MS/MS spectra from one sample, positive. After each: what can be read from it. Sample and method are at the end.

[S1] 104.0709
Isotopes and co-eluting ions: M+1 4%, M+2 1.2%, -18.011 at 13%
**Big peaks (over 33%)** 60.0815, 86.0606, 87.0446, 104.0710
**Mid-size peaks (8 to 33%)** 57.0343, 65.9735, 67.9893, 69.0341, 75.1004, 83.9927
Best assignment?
Likely formula C4H9NO2 ([M+H]+, ion C4H10NO2+). RT = 15.6 min CE 35.
Candidates for C4H9NO2 [M+H]+, with the chance of each: gamma-Aminobutyric acid, NCCCC(=O)O (34%) | other (66%)
Fragment ions: 57.0343 C3H5O+ (CH5NO lost) | 60.0815 C3H10N+ (CO2 lost) | 69.0341 C4H5O+ (H2O + NH3 lost) | 86.0606 C4H8NO+ (H2O lost) | 87.0446 C4H7O2+ (NH3 lost) | 104.0710 C4H10NO2+ precursor

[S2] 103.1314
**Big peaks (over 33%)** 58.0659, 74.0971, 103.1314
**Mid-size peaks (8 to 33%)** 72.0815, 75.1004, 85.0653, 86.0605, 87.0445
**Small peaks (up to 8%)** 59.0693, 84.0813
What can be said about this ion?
Tentatively Triethylamine, CCN(CC)CC (C6H15N, [M+H]+). Class: Organonitrogen compounds. What was isolated is the M+1 isotope of that ion. RT = 15.6 min CE 35.

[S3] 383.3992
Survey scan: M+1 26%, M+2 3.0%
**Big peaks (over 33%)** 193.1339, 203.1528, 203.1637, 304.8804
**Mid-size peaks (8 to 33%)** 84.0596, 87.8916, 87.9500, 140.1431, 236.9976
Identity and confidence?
Ion formula probably C24H51N2O+. Another ion of the same compound would help confirm this. RT = 15.6 min CE 35.

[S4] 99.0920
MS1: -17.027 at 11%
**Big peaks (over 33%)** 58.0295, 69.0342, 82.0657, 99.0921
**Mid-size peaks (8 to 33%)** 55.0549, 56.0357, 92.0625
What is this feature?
Mass differences fit NH3 to 82.0657. Small ions: 82.0657 C5H8N+. RT = 15.6 min CE 35.

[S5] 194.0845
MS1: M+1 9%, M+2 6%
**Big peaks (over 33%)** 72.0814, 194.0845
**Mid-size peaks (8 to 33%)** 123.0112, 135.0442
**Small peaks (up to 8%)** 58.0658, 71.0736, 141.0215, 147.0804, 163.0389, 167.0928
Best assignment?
Ion formula probably C7H16NO3S+. RT = 15.6 min CE 35.
Candidates, with the chance of each: 3-[2-hydroxypropyl(methyl)amino]propane-1-sulfonic acid, CC(O)CN(C)CCCS(=O)(=O)O as [M+H-H2O]+ (15%) | C=C[N+](C)(C)CCCS(=O)(=O)O as [M]+ (in silico) (12%) | C[N+](C)(CCO)CCCS(=O)(=O)[O-] as [M+H-H2O]+ (5%) | other (68%)
Fragment ions: 72.0814 C4H10N+ | 123.0112 C3H7O3S+ (C4H9N lost) | 194.0845 C7H16NO3S+ precursor

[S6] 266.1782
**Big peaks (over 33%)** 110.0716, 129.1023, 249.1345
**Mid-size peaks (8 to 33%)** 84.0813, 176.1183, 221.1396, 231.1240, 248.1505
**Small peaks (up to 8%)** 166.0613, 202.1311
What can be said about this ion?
Not annotated. The spectrum may be mixed. RT = 15.6 min CE 35.

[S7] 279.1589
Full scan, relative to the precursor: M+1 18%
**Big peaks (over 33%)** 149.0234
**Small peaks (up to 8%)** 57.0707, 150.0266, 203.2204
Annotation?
Likely formula C16H22O4 ([M+H]+, ion C16H23O4+). Class: Benzene and substituted derivatives. RT = 15.6 min CE 35.
Candidates for C16H22O4 [M+H]+, with the chance of each: Dibutyl phthalate, CCCCOC(=O)c1ccccc1C(=O)OCCCC (30%) | Diisobutyl phthalate, CC(C)COC(=O)c1ccccc1C(=O)OCC(C)C (11%) | other (59%)
Fragment ions: 57.0707 C4H9+ | 149.0234 C8H5O3+

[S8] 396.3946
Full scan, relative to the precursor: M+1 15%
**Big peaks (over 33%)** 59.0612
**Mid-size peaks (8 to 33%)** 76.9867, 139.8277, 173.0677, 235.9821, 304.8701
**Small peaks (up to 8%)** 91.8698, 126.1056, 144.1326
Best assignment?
Ion formula probably C24H50N3O+. Another ion of the same compound would help confirm this. RT = 15.6 min CE 35.
Fragment ions: 59.0612 C2H7N2+

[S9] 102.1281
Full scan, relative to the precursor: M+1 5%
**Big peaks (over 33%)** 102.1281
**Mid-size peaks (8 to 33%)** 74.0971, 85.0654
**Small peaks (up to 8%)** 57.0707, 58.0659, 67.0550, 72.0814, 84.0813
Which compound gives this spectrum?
Tentatively Triethylamine, CCN(CC)CC (C6H15N, [M+H]+). Class: Organonitrogen compounds. RT = 15.6 min CE 35.
Candidates for C6H15N [M+H]+, with the chance of each: Triethylamine, CCN(CC)CC (56%) | hexylamine, CCCCCCN (5%) | other (39%)
Fragment ions: 57.0707 C4H9+ (C2H7N lost) | 58.0659 C3H8N+ (C3H8 lost) | 72.0814 C4H10N+ (C2H6 lost) | 74.0971 C4H12N+ (C2H4 lost) | 102.1281 C6H16N+ precursor

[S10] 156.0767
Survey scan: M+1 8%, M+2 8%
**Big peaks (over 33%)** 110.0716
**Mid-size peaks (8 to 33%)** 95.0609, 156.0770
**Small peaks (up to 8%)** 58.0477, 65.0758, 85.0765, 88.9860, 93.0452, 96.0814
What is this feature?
[M+H]+ of C6H9N3O2; a weak lead is histidine, NC(Cc1c[nH]cn1)C(=O)O or something close to it. Class: Carboxylic acids and derivatives. RT = 15.6 min CE 35.
Candidates for C6H9N3O2 [M+H]+, with the chance of each: histidine, NC(Cc1c[nH]cn1)C(=O)O (45%) | other (55%)
Fragment ions: 85.0765 C4H9N2+ (C2HNO2 lost) | 95.0609 C5H7N2+ (CH3NO2 lost) | 110.0716 C5H8N3+ (CH2O2 lost) | 156.0770 C6H10N3O2+ precursor

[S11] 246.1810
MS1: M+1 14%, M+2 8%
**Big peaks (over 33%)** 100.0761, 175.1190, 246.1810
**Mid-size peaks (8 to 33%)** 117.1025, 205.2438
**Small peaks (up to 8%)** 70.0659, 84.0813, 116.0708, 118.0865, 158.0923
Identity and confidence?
Likely formula C11H23N3O3 ([M+H]+, ion C11H24N3O3+). RT = 15.6 min CE 35.
Fragment ions: 70.0659 C4H8N+ | 84.0813 C5H10N+ | 100.0761 C5H10NO+ | 116.0708 C5H10NO2+ | 117.1025 C5H13N2O+ | 118.0865 C5H12NO2+ | 158.0923 C6H12N3O2+ (C5H12O lost) | 246.1810 C11H24N3O3+ precursor

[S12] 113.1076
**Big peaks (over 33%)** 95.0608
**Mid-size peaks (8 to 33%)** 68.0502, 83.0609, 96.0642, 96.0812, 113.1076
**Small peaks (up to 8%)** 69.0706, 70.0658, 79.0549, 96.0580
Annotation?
Likely formula C6H12N2 ([M+H]+, ion C6H13N2+). Much of the strong signal is not assigned to this ion. The spectrum may be mixed. RT = 15.7 min CE 35.

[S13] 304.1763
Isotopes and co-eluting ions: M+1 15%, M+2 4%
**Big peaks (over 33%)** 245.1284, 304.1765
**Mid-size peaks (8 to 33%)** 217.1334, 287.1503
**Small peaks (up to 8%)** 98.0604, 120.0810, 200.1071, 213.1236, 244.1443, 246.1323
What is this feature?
[M+H]+ of C15H21N5O2; probably N=C(N)NCCCC1NC(=O)C(Cc2ccccc2)NC1=O or a near isomer. Class: Carboxylic acids and derivatives. RT = 15.7 min CE 35.
Candidates for C15H21N5O2 [M+H]+, with the chance of each: N=C(N)NCCCC1NC(=O)C(Cc2ccccc2)NC1=O (74%) | other (26%)
Fragment ions: 98.0604 C5H8NO+ | 120.0810 C8H10N+ | 200.1071 C13H14NO+ | 217.1334 C13H17N2O+ (C2H5N3O lost) | 244.1443 C14H18N3O+ (CH4N2O lost) | 245.1284 C14H17N2O2+ (CH5N3 lost) | 287.1503 C15H19N4O2+ (NH3 lost) | 304.1765 C15H22N5O2+ precursor

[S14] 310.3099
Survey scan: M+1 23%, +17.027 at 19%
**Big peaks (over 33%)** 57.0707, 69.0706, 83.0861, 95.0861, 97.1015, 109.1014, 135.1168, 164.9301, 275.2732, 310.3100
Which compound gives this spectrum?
Likely formula C20H39NO ([M+H]+, ion C20H40NO+). RT = 15.7 min CE 35.
Fragment ions: 57.0707 C4H9+ | 69.0706 C5H9+ | 83.0861 C6H11+ | 95.0861 C7H11+ | 97.1015 C7H13+ | 109.1014 C8H13+ | 135.1168 C10H15+ | 275.2732 C20H35+ (H2O + NH3 lost) | 310.3100 C20H40NO+ precursor

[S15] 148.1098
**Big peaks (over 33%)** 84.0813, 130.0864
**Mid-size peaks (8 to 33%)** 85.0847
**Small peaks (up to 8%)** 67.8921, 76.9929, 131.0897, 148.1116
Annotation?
Small ions: 84.0813 C5H10N+. Possible markers: 84.0813 (lysine or pipecolate immonium). The spectrum may be mixed. RT = 15.7 min CE 35.

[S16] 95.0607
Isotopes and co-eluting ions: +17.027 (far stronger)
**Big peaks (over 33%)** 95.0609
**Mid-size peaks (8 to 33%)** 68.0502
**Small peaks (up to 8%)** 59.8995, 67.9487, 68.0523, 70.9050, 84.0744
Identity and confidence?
Mass differences fit HCN to 68.0502. Small ions: 68.0502 C4H6N+. RT = 15.7 min CE 35.

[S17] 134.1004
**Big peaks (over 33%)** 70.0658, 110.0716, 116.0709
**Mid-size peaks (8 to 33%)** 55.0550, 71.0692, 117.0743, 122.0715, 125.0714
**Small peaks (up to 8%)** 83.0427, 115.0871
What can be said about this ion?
Likely Ornithine, NCCCC(N)C(=O)O (C5H12N2O2, [M+H]+). Class: Carboxylic acids and derivatives. What was isolated is the M+1 isotope of that ion. The spectrum may be mixed. RT = 15.7 min CE 35.

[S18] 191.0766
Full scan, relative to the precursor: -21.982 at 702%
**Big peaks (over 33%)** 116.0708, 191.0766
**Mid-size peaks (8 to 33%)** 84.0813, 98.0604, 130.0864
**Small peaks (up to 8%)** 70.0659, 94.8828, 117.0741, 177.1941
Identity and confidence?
Not annotated. RT = 15.7 min CE 35.

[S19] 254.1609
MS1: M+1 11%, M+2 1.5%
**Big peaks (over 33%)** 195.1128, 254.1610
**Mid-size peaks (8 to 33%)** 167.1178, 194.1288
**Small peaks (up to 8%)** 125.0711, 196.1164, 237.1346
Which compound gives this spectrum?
[M+H]+ of C11H19N5O2; a weak lead is Verpacamide A, NC(N)=NCCCC1NC(=O)C2CCCN2C1=O or something close to it. Class: Carboxylic acids and derivatives. RT = 15.7 min CE 35.
Candidates for C11H19N5O2 [M+H]+, with the chance of each: Verpacamide A, NC(N)=NCCCC1NC(=O)C2CCCN2C1=O (60%) | other (40%)
Fragment ions: 167.1178 C9H15N2O+ (C2H5N3O lost) | 194.1288 C10H16N3O+ (CH4N2O lost) | 195.1128 C10H15N2O2+ (CH5N3 lost) | 237.1346 C11H17N4O2+ (NH3 lost) | 254.1610 C11H20N5O2+ precursor

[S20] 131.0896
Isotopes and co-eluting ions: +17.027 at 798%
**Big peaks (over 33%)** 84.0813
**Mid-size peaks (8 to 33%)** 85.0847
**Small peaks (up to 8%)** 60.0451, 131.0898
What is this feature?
Likely formula C6H11NO2 ([M+H]+, ion C6H12NO2+). Class: Carboxylic acids and derivatives. What was isolated is the M+1 isotope of that ion. RT = 15.7 min CE 35.

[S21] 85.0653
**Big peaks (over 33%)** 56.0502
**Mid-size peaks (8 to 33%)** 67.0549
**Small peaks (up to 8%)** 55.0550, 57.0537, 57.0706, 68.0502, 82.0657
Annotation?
Small ions: 67.0549 C5H7+. The spectrum may be mixed. RT = 15.7 min CE 35.

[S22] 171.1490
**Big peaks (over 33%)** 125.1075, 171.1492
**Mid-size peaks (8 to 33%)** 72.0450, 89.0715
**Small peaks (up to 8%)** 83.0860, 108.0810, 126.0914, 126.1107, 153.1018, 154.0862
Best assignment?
Likely formula C9H18N2O ([M+H]+, ion C9H19N2O+). The spectrum may be mixed. RT = 15.7 min CE 35.
Fragment ions: 72.0450 C3H6NO+ (C6H13N lost) | 83.0860 C6H11+ (C3H8N2O lost) | 89.0715 C3H9N2O+ (C6H10 lost) | 108.0810 C7H10N+ (C2H9NO lost) | 125.1075 C7H13N2+ (C2H6O lost) | 171.1492 C9H19N2O+ precursor

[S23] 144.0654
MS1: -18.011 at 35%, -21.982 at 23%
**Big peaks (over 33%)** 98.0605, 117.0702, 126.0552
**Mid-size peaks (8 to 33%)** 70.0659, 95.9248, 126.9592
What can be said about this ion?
Likely formula C6H9NO3 ([M+H]+, ion C6H10NO3+). RT = 15.7 min CE 35.
Fragment ions: 70.0659 C4H8N+ (C2H2O3 lost) | 98.0605 C5H8NO+ (CH2O2 lost) | 126.0552 C6H8NO2+ (H2O lost)

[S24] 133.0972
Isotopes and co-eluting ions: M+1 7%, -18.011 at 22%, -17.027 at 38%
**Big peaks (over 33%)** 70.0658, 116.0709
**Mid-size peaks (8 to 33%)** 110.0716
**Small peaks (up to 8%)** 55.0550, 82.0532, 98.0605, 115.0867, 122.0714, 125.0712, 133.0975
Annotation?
Likely Ornithine, NCCCC(N)C(=O)O (C5H12N2O2, [M+H]+). Class: Carboxylic acids and derivatives. RT = 15.7 min CE 35.
Candidates for C5H12N2O2 [M+H]+, with the chance of each: Ornithine, NCCCC(N)C(=O)O (81%) | other (19%)
Fragment ions: 55.0550 C4H7+ (CH6N2O2 lost) | 70.0658 C4H8N+ (CH5NO2 lost) | 98.0605 C5H8NO+ (H2O + NH3 lost) | 115.0867 C5H11N2O+ (H2O lost) | 116.0709 C5H10NO2+ (NH3 lost) | 133.0975 C5H13N2O2+ precursor

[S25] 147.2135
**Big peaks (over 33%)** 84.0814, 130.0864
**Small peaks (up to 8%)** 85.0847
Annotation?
Not annotated. The spectrum may be mixed. RT = 15.7 min CE 35.

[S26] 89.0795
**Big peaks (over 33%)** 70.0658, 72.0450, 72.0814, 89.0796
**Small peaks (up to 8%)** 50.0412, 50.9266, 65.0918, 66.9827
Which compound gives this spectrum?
No confident match or formula. RT = 15.7 min CE 35.

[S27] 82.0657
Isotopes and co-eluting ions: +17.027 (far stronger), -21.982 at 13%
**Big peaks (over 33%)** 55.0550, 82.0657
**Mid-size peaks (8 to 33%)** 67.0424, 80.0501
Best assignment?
Ion formula probably C5H8N+. RT = 15.7 min CE 35.
Fragment ions: 55.0550 C4H7+ (HCN lost) | 82.0657 C5H8N+ precursor

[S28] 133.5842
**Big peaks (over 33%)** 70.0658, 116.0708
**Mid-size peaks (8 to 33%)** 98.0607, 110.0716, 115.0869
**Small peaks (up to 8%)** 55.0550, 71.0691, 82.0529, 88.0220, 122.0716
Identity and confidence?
No annotation. The spectrum may be mixed. RT = 15.8 min CE 35.

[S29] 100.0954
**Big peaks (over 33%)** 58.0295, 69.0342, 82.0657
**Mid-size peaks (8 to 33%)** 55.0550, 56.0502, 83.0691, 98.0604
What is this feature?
Unassigned. The spectrum may be mixed. RT = 15.8 min CE 35.

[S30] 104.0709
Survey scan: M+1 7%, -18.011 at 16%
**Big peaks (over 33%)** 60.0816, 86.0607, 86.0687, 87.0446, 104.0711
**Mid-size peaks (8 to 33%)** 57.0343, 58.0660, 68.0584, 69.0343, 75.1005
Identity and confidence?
Likely 3-aminoisobutanoic acid, CC(CN)C(=O)O (C4H9NO2, [M+H]+). RT = 15.8 min CE 35.
Candidates for C4H9NO2 [M+H]+, with the chance of each: 3-aminoisobutanoic acid, CC(CN)C(=O)O (87%) | other (13%)
Fragment ions: 57.0343 C3H5O+ (CH5NO lost) | 58.0660 C3H8N+ (CH2O2 lost) | 60.0816 C3H10N+ (CO2 lost) | 69.0343 C4H5O+ (H2O + NH3 lost) | 86.0607 C4H8NO+ (H2O lost) | 87.0446 C4H7O2+ (NH3 lost) | 104.0711 C4H10NO2+ precursor

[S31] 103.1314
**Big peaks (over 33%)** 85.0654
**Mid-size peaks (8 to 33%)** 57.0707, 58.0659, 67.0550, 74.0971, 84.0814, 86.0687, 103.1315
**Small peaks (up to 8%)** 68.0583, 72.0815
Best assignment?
Not annotated. The spectrum may be mixed. RT = 15.8 min CE 35.

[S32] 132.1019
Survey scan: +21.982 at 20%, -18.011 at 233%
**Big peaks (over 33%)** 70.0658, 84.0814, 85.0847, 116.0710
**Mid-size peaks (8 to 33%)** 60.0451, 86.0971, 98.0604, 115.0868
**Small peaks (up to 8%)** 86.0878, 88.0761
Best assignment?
Likely formula C6H13NO2 ([M+H]+, ion C6H14NO2+). RT = 15.8 min CE 35.
Candidates for C6H13NO2 [M+H]+, with the chance of each: Leucine, CC(C)CC(N)C(=O)O (22%) | Isoleucine, CCC(C)C(N)C(=O)O (6%) | N-Methylvaline, CNC(C(=O)O)C(C)C (3%) | other (69%)
Fragment ions: 60.0451 C2H6NO+ (C4H8O lost) | 70.0658 C4H8N+ (C2H6O2 lost) | 84.0814 C5H10N+ (CH4O2 lost) | 86.0971 C5H12N+ (CH2O2 lost) | 88.0761 C4H10NO+ (C2H4O lost) | 98.0604 C5H8NO+ (CH6O lost) | 116.0710 C5H10NO2+ (CH4 lost)

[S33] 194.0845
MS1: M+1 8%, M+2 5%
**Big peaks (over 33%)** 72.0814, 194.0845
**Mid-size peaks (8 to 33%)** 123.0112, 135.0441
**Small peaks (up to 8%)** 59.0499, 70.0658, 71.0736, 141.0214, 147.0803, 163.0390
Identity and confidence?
[M+H-H2O]+ of C7H17NO4S; a weak lead is 3-[2-hydroxypropyl(methyl)amino]propane-1-sulfonic acid, CC(O)CN(C)CCCS(=O)(=O)O or something close to it. RT = 15.8 min CE 35.
Candidates for C7H17NO4S [M+H-H2O]+, with the chance of each: 3-[2-hydroxypropyl(methyl)amino]propane-1-sulfonic acid, CC(O)CN(C)CCCS(=O)(=O)O (27%) | C[N+](C)(CCO)CCCS(=O)(=O)[O-] (3%) | other (70%)
Fragment ions: 70.0658 C4H8N+ | 72.0814 C4H10N+ | 123.0112 C3H7O3S+ (C4H9N lost) | 194.0845 C7H16NO3S+ precursor

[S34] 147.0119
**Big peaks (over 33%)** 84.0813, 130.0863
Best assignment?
Unassigned. The spectrum may be mixed. RT = 15.8 min CE 35.

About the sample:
Sample origin: Bacteroides thetaiotaomicron
MS platform: Thermo Q-Exactive HF
Preparation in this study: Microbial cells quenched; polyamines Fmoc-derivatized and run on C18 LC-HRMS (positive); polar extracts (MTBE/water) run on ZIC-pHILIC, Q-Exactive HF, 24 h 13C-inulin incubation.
Material: microbial cells
Strain: ATCC 29148
Method: HILIC-HRMS
Treatment: 13C-labelled inulin tracer
Time: 24 h
Dataset: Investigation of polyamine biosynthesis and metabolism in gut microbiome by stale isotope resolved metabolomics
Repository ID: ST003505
